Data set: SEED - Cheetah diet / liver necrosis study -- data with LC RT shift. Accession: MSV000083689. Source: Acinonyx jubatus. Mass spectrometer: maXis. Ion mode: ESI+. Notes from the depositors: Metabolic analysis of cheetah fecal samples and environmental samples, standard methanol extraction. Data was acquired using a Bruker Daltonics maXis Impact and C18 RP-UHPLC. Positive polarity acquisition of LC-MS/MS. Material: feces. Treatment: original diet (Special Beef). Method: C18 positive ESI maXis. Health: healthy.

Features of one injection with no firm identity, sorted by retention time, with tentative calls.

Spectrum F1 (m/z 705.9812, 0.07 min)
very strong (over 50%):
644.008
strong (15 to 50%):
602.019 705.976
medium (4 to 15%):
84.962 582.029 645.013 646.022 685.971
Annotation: Unknown.

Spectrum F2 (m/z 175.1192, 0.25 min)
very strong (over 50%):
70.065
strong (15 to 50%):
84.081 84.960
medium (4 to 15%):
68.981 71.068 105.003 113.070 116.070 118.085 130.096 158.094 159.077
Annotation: Likely formula C6H14N4O2 ([M+H]+, ion C6H15N4O2+).
Fragment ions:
116.070 C5H10NO2+ (loss of CH5N3)
84.081 C5H10N+ (loss of CH5N3O2)
70.065 C4H8N+
Candidates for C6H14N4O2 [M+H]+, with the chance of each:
2-amino-5-(carbamoylamino)pentanamide, NC(=O)NCCCC(N)C(N)=O 0.21
Arginine, NC(N)=NCCCC(N)C(=O)O 0.04
something else 0.75

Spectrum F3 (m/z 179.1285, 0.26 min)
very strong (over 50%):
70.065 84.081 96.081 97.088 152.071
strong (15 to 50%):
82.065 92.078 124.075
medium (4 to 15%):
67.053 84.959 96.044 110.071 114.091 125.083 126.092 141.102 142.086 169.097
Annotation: Tentative composition C9H15N4+. This spectrum alone may not be enough to confirm it.
Fragment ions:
125.083 C5H9N4+ (loss of C4H6)
124.075 C5H8N4+•
110.071 C5H8N3+ (loss of C4H7N)
96.081 C6H10N+ (loss of C3H5N3)
84.081 C5H10N+ (loss of C4H5N3)
82.065 C5H8N+ (loss of C4H7N3)
70.065 C4H8N+

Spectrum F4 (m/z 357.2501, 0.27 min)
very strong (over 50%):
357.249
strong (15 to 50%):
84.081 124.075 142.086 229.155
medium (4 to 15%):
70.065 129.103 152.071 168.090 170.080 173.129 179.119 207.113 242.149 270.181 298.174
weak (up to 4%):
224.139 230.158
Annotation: Tentative composition C17H33N4O4+. This spectrum alone may not be enough to confirm it.
Fragment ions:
357.249 precursor
270.181 C13H24N3O3+ (loss of C4H9NO)
242.149 C11H20N3O3+
229.155 C11H21N2O3+
224.139 C11H18N3O2+
173.129 C8H17N2O2+
170.080 C8H12NO3+
168.090 C8H12N2O2+•
152.071 C8H10NO2+
142.086 C7H12NO2+
129.103 C6H13N2O+
124.075 C7H10NO+
84.081 C5H10N+
70.065 C4H8N+

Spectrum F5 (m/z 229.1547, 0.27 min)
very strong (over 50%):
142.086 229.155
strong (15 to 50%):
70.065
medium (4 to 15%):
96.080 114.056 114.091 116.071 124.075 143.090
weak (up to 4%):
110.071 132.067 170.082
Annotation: Tentatively Tmap, CC(C(=O)N1CCCC1C(=O)[O-])[N+](C)(C)C (C11H21N2O3, [M]+).
Fragment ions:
229.155 precursor
142.086 C7H12NO2+ (loss of C4H9NO)
124.075 C7H10NO+
116.071 C5H10NO2+
114.091 C6H12NO+
96.080 C6H10N+
70.065 C4H8N+
Candidates, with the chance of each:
Tmap, CC(C(=O)N1CCCC1C(=O)[O-])[N+](C)(C)C as [M]+ 0.67
C[N+](C)(C)CCC(=O)N1CCCC1C(=O)O as [M]+ (in silico) 0.03
something else 0.30

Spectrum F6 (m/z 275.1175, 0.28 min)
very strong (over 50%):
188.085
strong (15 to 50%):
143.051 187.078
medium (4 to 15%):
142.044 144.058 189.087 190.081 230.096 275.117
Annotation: Candidate ion formulas, none certain: C10H19N4O3S+, score 0.12.

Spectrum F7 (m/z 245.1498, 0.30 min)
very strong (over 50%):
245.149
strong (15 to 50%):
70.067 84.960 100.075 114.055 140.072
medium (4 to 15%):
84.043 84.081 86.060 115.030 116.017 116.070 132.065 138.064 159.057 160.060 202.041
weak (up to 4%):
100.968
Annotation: Tentative composition C11H21N2O4+.

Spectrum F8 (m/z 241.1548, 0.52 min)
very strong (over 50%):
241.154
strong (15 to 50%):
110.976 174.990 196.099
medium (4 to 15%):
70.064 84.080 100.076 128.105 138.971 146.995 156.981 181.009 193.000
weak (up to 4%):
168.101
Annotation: Tentative composition C12H21N2O3+. This scan alone may not settle the call.
